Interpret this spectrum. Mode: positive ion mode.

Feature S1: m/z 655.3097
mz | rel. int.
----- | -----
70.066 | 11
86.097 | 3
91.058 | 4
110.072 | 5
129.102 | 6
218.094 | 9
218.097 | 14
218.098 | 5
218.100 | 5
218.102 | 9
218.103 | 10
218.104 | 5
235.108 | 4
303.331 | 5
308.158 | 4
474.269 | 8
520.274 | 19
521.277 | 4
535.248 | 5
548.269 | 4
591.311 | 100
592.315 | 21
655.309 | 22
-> Ion formula probably C27H48N6NaO9S+. RT 452 s.
Peak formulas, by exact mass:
- 655.309: C27H48N6NaO9S+ (precursor)
- 591.311: C26H44N6NaO8+
- 548.269: C24H39N5NaO8+
- 520.274: C23H39N5NaO7+
- 218.104: C10H12N5O+
- 218.102: C8H13N5NaO+
- 218.098: C11H17NNaS+
- 129.102: C6H13N2O+
- 110.072: C5H8N3+
- 70.066: C4H8N+

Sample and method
Species: Vipera
MS platform: Q Exactive HF
Preparation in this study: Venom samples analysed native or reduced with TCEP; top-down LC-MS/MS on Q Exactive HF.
Treatment: reduced with TCEP
Material: venom
Project: Top-down venomics of 12 turkish viper species
